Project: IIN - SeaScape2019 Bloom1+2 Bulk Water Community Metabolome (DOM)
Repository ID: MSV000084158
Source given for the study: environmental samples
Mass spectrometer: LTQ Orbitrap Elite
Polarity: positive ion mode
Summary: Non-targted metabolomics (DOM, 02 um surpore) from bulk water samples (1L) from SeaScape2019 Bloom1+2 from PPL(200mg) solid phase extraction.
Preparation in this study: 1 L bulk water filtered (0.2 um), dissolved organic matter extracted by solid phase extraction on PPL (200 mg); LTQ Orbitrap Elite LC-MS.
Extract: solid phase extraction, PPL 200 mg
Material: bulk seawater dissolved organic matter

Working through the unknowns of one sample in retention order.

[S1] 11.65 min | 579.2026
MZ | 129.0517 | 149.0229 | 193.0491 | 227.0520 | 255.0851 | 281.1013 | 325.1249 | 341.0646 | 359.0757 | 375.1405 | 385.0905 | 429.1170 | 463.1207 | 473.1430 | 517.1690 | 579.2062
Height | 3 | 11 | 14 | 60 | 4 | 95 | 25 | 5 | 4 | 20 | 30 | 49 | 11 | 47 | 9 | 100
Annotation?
C26H36NaO13+; most likely C26H36O13 as [M+Na]+. No structure assigned. A better scan would help confirm this.
Peaks: m/z 149.0229 C8H5O3+ | m/z 193.0491 C10H9O4+ | m/z 227.0520 C8H12NaO6+ | m/z 255.0851 C12H15O6+ | m/z 281.1013 C14H17O6+ | m/z 325.1249 C14H22NaO7+ | m/z 375.1405 C18H24NaO7+ | m/z 463.1207 C20H24NaO11+ | m/z 473.1430 C24H25O10+ | m/z 579.2062 precursor

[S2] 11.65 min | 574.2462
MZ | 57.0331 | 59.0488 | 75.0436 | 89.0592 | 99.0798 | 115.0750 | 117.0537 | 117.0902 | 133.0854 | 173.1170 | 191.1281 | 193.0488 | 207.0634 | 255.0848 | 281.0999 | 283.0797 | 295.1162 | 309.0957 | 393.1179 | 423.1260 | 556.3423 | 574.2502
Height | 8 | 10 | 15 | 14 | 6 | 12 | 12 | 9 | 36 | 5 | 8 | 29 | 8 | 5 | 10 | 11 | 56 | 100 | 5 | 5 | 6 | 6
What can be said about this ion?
C26H40NO13+; most likely C26H36O13 as [M+NH4]+. No structure assigned.
Peaks: m/z 57.0331 C3H5O+ | m/z 59.0488 C3H7O+ | m/z 75.0436 C3H7O2+ | m/z 89.0592 C4H9O2+ | m/z 99.0798 C6H11O+ | m/z 115.0750 C6H11O2+ | m/z 117.0537 C5H9O3+ | m/z 117.0902 C6H13O2+ | m/z 133.0854 C6H13O3+ | m/z 173.1170 C9H17O3+ | m/z 191.1281 C9H19O4+ | m/z 193.0488 C10H9O4+ | m/z 255.0848 C12H15O6+ | m/z 283.0797 C13H15O7+ | m/z 295.1162 C15H19O6+ | m/z 309.0957 C15H17O7+ | m/z 574.2502 precursor

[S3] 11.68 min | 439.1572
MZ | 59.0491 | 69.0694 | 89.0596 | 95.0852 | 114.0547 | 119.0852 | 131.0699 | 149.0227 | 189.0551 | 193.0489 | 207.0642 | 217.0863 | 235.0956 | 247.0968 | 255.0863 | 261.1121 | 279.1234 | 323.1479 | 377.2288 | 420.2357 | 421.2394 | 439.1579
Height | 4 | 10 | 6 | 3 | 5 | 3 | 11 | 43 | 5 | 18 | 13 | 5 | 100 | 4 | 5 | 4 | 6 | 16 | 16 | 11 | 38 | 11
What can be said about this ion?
Ion formula probably C21H27O10+.
Peaks: m/z 59.0491 C3H7O+ | m/z 69.0694 C5H9+ | m/z 89.0596 C4H9O2+ | m/z 131.0699 C6H11O3+ | m/z 149.0227 C8H5O3+ | m/z 193.0489 C10H9O4+ | m/z 207.0642 C11H11O4+ | m/z 235.0956 C13H15O4+ | m/z 255.0863 C12H15O6+ | m/z 323.1479 C17H23O6+ | m/z 439.1579 precursor

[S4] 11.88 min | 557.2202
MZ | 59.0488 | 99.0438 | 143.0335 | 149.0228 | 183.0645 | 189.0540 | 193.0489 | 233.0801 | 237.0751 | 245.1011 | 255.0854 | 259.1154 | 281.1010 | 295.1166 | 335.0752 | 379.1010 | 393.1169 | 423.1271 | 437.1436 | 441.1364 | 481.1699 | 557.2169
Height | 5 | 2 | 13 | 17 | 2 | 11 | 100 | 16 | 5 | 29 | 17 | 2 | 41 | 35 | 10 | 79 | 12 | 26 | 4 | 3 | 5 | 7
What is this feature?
Ion formula probably C26H37O13+.
Peaks: m/z 59.0488 C3H7O+ | m/z 143.0335 C6H7O4+ | m/z 149.0228 C8H5O3+ | m/z 189.0540 C11H9O3+ | m/z 193.0489 C10H9O4+ | m/z 233.0801 C13H13O4+ | m/z 237.0751 C12H13O5+ | m/z 245.1011 C11H17O6+ | m/z 255.0854 C12H15O6+ | m/z 281.1010 C14H17O6+ | m/z 295.1166 C15H19O6+ | m/z 335.0752 C16H15O8+ | m/z 379.1010 C18H19O9+ | m/z 393.1169 C19H21O9+ | m/z 423.1271 C20H23O10+ | m/z 437.1436 C21H25O10+ | m/z 481.1699 C23H29O11+ | m/z 557.2169 precursor

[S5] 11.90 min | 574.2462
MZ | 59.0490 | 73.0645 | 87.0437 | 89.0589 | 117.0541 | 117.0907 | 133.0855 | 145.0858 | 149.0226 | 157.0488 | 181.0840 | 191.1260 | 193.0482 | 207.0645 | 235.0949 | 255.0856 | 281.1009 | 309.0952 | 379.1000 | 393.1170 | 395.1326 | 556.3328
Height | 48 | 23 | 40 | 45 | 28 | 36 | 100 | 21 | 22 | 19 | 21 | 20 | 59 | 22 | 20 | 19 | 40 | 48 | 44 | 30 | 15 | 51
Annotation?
C26H40NO13+; most likely C26H36O13 as [M+NH4]+. No structure assigned. Another ion of the same compound would help confirm this.
Peaks: m/z 59.0490 C3H7O+ | m/z 73.0645 C4H9O+ | m/z 87.0437 C4H7O2+ | m/z 89.0589 C4H9O2+ | m/z 117.0541 C5H9O3+ | m/z 117.0907 C6H13O2+ | m/z 133.0855 C6H13O3+ | m/z 145.0858 C7H13O3+ | m/z 149.0226 C8H5O3+ | m/z 157.0488 C7H9O4+ | m/z 193.0482 C10H9O4+ | m/z 207.0645 C11H11O4+ | m/z 235.0949 C13H15O4+ | m/z 255.0856 C12H15O6+ | m/z 281.1009 C14H17O6+ | m/z 309.0952 C15H17O7+ | m/z 395.1326 C19H23O9+

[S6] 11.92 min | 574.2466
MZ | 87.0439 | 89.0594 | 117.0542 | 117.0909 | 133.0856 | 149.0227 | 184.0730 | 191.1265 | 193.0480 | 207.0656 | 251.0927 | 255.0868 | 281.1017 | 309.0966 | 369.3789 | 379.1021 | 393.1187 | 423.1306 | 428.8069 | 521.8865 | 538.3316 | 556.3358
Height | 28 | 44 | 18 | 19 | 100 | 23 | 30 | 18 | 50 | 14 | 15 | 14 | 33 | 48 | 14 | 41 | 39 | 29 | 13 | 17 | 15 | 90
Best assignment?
C26H40NO13+; most likely C26H36O13 as [M+NH4]+. No structure assigned. Another ion of the same compound would help confirm this.
Peaks: m/z 87.0439 C4H7O2+ | m/z 89.0594 C4H9O2+ | m/z 117.0542 C5H9O3+ | m/z 117.0909 C6H13O2+ | m/z 133.0856 C6H13O3+ | m/z 149.0227 C8H5O3+ | m/z 184.0730 C9H12O4+• | m/z 191.1265 C9H19O4+ | m/z 193.0480 C10H9O4+ | m/z 251.0927 C16H13NO2+• | m/z 281.1017 C14H17O6+ | m/z 309.0966 C15H17O7+

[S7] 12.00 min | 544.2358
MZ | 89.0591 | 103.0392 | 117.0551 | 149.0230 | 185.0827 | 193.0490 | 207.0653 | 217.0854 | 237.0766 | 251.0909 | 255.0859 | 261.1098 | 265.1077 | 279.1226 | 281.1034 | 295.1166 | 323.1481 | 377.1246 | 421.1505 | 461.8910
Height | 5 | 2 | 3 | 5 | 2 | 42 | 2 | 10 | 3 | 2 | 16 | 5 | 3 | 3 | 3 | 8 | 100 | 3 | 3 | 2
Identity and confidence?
C25H38NO12+; most likely C25H34O12 as [M+NH4]+. No structure assigned.
Peaks: m/z 89.0591 C4H9O2+ | m/z 149.0230 C8H5O3+ | m/z 193.0490 C10H9O4+ | m/z 217.0854 C13H13O3+ | m/z 255.0859 C12H15O6+ | m/z 295.1166 C15H19O6+ | m/z 323.1481 C17H23O6+

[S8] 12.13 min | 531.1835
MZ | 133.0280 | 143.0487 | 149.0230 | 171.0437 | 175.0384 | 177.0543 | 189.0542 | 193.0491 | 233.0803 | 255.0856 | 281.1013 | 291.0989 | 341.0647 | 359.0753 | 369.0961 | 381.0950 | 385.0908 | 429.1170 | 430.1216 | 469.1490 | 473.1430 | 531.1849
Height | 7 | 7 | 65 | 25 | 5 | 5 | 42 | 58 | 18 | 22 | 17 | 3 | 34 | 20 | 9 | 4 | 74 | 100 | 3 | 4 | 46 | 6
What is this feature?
Ion formula probably C27H31O11+.
Peaks: m/z 133.0280 C8H5O2+ | m/z 143.0487 C10H7O+ | m/z 149.0230 C8H5O3+ | m/z 171.0437 C11H7O2+ | m/z 175.0384 C10H7O3+ | m/z 177.0543 C10H9O3+ | m/z 189.0542 C11H9O3+ | m/z 193.0491 C10H9O4+ | m/z 233.0803 C13H13O4+ | m/z 255.0856 C12H15O6+ | m/z 281.1013 C14H17O6+ | m/z 341.0647 C18H13O7+ | m/z 359.0753 C18H15O8+ | m/z 369.0961 C20H17O7+ | m/z 385.0908 C20H17O8+ | m/z 429.1170 C22H21O9+ | m/z 473.1430 C24H25O10+ | m/z 531.1849 precursor

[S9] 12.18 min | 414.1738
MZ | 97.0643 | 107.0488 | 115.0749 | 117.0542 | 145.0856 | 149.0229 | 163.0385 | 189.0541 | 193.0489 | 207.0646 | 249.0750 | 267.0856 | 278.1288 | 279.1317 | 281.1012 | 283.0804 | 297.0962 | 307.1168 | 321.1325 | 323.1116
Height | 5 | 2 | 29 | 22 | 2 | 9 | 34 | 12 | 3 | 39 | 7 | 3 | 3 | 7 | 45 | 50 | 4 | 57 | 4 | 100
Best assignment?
C19H28NO9+; most likely C19H24O9 as [M+NH4]+. No structure assigned.
Peaks: m/z 97.0643 C6H9O+ | m/z 115.0749 C6H11O2+ | m/z 117.0542 C5H9O3+ | m/z 149.0229 C8H5O3+ | m/z 163.0385 C9H7O3+ | m/z 189.0541 C11H9O3+ | m/z 207.0646 C11H11O4+ | m/z 249.0750 C13H13O5+ | m/z 281.1012 C14H17O6+ | m/z 283.0804 C13H15O7+ | m/z 297.0962 C14H17O7+ | m/z 307.1168 C16H19O6+ | m/z 323.1116 C16H19O7+

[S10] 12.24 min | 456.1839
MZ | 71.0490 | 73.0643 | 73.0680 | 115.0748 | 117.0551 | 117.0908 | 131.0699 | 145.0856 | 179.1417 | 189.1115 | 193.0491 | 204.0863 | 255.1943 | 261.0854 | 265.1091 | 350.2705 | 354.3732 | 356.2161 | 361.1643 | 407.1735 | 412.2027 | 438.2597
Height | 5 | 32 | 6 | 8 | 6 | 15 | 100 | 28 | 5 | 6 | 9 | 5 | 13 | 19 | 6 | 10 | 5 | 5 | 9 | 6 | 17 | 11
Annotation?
C21H30NO10+; most likely C21H26O10 as [M+NH4]+. No structure assigned. Class: Carboxylic acids and derivatives. A better scan would help confirm this.
Peaks: m/z 71.0490 C4H7O+ | m/z 73.0643 C4H9O+ | m/z 115.0748 C6H11O2+ | m/z 117.0551 C5H9O3+ | m/z 117.0908 C6H13O2+ | m/z 131.0699 C6H11O3+ | m/z 145.0856 C7H13O3+ | m/z 179.1417 C12H19O+ | m/z 189.1115 C9H17O4+ | m/z 193.0491 C10H9O4+ | m/z 204.0863 C8H14NO5+ | m/z 255.1943 C15H27O3+ | m/z 361.1643 C20H25O6+

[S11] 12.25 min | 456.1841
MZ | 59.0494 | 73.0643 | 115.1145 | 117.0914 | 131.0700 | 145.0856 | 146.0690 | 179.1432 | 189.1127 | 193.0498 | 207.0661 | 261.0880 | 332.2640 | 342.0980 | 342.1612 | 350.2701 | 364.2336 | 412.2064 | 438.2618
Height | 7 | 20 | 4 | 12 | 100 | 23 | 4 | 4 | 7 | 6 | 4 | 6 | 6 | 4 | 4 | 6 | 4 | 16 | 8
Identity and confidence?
C21H30NO10+; most likely C21H26O10 as [M+NH4]+. No structure assigned. Class: Carboxylic acids and derivatives. A better scan would help confirm this.
Peaks: m/z 59.0494 C3H7O+ | m/z 73.0643 C4H9O+ | m/z 117.0914 C6H13O2+ | m/z 131.0700 C6H11O3+ | m/z 145.0856 C7H13O3+ | m/z 193.0498 C10H9O4+

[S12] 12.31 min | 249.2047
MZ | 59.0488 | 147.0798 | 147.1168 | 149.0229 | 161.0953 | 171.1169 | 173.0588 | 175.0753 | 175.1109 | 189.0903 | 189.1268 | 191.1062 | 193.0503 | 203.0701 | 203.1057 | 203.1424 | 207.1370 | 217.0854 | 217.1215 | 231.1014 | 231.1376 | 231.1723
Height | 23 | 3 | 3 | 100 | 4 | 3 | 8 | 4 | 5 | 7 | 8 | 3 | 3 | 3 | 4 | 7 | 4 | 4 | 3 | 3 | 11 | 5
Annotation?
C13H29O4+; most likely C13H28O4 as [M+H]+. No structure assigned.

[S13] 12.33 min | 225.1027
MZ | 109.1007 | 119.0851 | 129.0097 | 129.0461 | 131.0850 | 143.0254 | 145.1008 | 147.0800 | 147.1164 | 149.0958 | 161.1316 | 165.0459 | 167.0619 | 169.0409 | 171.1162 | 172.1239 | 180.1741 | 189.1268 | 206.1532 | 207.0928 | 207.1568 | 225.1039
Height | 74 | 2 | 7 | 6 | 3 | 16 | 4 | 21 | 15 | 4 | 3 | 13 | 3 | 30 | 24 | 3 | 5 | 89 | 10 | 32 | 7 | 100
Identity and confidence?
C13H18ClO+; most likely C13H17ClO as [M+H]+. No structure assigned.
Peaks: m/z 109.1007 C8H13+ | m/z 129.0097 C6H6ClO+ | m/z 129.0461 C7H10Cl+ | m/z 143.0254 C7H8ClO+ | m/z 145.1008 C11H13+ | m/z 147.0800 C10H11O+ | m/z 147.1164 C11H15+ | m/z 149.0958 C10H13O+ | m/z 165.0459 C10H10Cl+ | m/z 169.0409 C9H10ClO+ | m/z 171.1162 C13H15+ | m/z 189.1268 C13H17O+ | m/z 207.0928 C13H16Cl+ | m/z 225.1039 precursor

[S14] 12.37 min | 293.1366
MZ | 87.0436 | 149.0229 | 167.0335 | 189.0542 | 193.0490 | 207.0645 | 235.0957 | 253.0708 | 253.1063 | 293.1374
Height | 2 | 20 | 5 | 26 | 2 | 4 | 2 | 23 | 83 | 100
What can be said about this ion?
Ion formula probably C16H21O5+.
Peaks: m/z 149.0229 C8H5O3+ | m/z 167.0335 C8H7O4+ | m/z 189.0542 C11H9O3+ | m/z 207.0645 C11H11O4+ | m/z 253.1063 C13H17O5+ | m/z 293.1374 precursor

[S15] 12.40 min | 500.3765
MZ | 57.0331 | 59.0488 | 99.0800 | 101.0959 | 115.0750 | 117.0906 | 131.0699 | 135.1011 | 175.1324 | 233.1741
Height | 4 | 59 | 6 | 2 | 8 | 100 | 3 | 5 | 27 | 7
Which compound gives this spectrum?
Likely PPG (8), CC(O)COC(C)COC(C)COC(C)COC(C)COC(C)COC(C)COC(C)CO (C24H50O9, [M+NH4]+). Class: Organooxygen compounds.
Peaks: m/z 57.0331 C3H5O+ | m/z 59.0488 C3H7O+ | m/z 99.0800 C6H11O+ | m/z 115.0750 C6H11O2+ | m/z 117.0906 C6H13O2+ | m/z 135.1011 C6H15O3+ | m/z 175.1324 C9H19O3+ | m/z 233.1741 C12H25O4+
Structure candidates for C24H50O9 [M+NH4]+, most likely first: PPG (8), CC(O)COC(C)COC(C)COC(C)COC(C)COC(C)COC(C)COC(C)CO: 0.71 | CC(O)COC(C)COC(C)COC(C)COCC(C)OCC(C)OCC(C)OCC(C)O: 0.06 | something else: 0.23

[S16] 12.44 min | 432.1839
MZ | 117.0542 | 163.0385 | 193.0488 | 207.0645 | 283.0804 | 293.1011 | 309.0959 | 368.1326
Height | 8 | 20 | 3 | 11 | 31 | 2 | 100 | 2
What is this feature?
C19H30NO10+; most likely C19H26O10 as [M+NH4]+. No structure assigned. Some main peaks are unassigned, so the spectrum may be mixed.

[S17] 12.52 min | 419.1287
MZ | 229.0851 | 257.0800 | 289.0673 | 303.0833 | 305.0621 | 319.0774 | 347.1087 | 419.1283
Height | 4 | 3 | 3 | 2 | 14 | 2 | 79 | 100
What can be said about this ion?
C19H24NaO9+; most likely C19H24O9 as [M+Na]+. No structure assigned. Class: Benzene and substituted derivatives. Another ion of the same compound would help confirm this.
Peaks: m/z 229.0851 C14H13O3+ | m/z 305.0621 C13H14NaO7+ | m/z 347.1087 C16H20NaO7+ | m/z 419.1283 precursor

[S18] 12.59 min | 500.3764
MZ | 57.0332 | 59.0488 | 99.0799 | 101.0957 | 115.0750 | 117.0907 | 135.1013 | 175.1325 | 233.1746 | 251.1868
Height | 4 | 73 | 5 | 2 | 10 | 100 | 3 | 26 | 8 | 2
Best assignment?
Likely PPG (8), CC(O)COC(C)COC(C)COC(C)COC(C)COC(C)COC(C)COC(C)CO (C24H50O9, [M+NH4]+). Class: Organooxygen compounds.
Peaks: m/z 57.0332 C3H5O+ | m/z 59.0488 C3H7O+ | m/z 99.0799 C6H11O+ | m/z 115.0750 C6H11O2+ | m/z 117.0907 C6H13O2+ | m/z 175.1325 C9H19O3+ | m/z 233.1746 C12H25O4+
Structure candidates for C24H50O9 [M+NH4]+, most likely first: PPG (8), CC(O)COC(C)COC(C)COC(C)COC(C)COC(C)COC(C)COC(C)CO: 0.72 | CC(O)COC(C)COC(C)COC(C)COCC(C)OCC(C)OCC(C)OCC(C)O: 0.06 | something else: 0.22

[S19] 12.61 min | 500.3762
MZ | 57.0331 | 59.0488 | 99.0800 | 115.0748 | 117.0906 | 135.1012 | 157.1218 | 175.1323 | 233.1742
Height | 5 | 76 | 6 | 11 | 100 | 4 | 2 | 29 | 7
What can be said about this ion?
Likely PPG (8), CC(O)COC(C)COC(C)COC(C)COC(C)COC(C)COC(C)COC(C)CO (C24H50O9, [M+NH4]+). Class: Organooxygen compounds.
Peaks: m/z 57.0331 C3H5O+ | m/z 59.0488 C3H7O+ | m/z 99.0800 C6H11O+ | m/z 115.0748 C6H11O2+ | m/z 117.0906 C6H13O2+ | m/z 135.1012 C6H15O3+ | m/z 175.1323 C9H19O3+ | m/z 233.1742 C12H25O4+
Structure candidates for C24H50O9 [M+NH4]+, most likely first: PPG (8), CC(O)COC(C)COC(C)COC(C)COC(C)COC(C)COC(C)COC(C)CO: 0.72 | CC(O)COC(C)COC(C)COC(C)COCC(C)OCC(C)OCC(C)OCC(C)O: 0.06 | something else: 0.22

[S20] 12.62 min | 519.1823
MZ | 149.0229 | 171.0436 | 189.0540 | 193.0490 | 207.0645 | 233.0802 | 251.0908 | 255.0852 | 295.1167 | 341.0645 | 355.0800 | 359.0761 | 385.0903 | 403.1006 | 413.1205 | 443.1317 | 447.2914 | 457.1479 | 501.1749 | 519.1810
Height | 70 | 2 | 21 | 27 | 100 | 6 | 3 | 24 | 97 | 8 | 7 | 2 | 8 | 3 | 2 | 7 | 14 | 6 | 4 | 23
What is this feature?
Tentative formulas, best first: C26H31O11+ (score 0.84, explains 93%). Assuming C26H31O11+: assigned ions: 457.1479 C24H25O9+, 443.1317 C23H23O9+, 385.0903 C20H17O8+, 355.0800 C19H15O7+, 341.0645 C18H13O7+, 295.1167 C15H19O6+, 255.0852 C12H15O6+, 233.0802 C13H13O4+, 207.0645 C11H11O4+, 193.0490 C10H9O4+, 189.0540 C11H9O3+, 149.0229 C8H5O3+.

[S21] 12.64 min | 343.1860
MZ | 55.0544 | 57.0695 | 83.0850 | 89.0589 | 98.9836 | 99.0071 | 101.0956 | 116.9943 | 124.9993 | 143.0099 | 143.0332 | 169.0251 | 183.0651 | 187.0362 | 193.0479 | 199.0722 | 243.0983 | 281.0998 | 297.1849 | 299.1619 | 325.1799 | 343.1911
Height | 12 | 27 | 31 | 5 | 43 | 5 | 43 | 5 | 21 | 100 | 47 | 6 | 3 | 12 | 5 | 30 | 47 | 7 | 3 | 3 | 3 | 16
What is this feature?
Tentatively bis(2-butoxyethyl) 2-hydroxyethyl phosphate, CCCCOCCOP(=O)(OCCO)OCCOCCCC (C14H31O7P, [M+H]+). Class: Organic phosphoric acids and derivatives.
Peaks: m/z 55.0544 C4H7+ | m/z 57.0695 C4H9+ | m/z 83.0850 C6H11+ | m/z 89.0589 C4H9O2+ | m/z 98.9836 H4O4P+ | m/z 99.0071 C4H3O3+ | m/z 101.0956 C6H13O+ | m/z 124.9993 C2H6O4P+ | m/z 143.0099 C2H8O5P+ | m/z 143.0332 C6H7O4+ | m/z 169.0251 C4H10O5P+ | m/z 187.0362 C4H12O6P+ | m/z 199.0722 C6H16O5P+ | m/z 243.0983 C8H20O6P+
Structure candidates for C14H31O7P [M+H]+, most likely first: bis(2-butoxyethyl) 2-hydroxyethyl phosphate, CCCCOCCOP(=O)(OCCO)OCCOCCCC: 0.60 | CCCCOCCOCCOP(=O)(O)OCCOCCCC (in silico): 0.05 | something else: 0.35

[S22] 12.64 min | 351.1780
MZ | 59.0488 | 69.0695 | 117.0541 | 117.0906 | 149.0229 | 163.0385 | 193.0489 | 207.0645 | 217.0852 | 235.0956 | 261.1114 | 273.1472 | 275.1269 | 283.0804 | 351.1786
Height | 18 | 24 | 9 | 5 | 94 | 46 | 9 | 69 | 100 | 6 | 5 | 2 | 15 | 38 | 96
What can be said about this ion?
Ion formula probably C19H27O6+. Class: Benzene and substituted derivatives.
Peaks: m/z 59.0488 C3H7O+ | m/z 69.0695 C5H9+ | m/z 117.0541 C5H9O3+ | m/z 117.0906 C6H13O2+ | m/z 149.0229 C8H5O3+ | m/z 163.0385 C9H7O3+ | m/z 193.0489 C10H9O4+ | m/z 207.0645 C11H11O4+ | m/z 217.0852 C13H13O3+ | m/z 235.0956 C13H15O4+ | m/z 261.1114 C15H17O4+ | m/z 275.1269 C16H19O4+ | m/z 351.1786 precursor
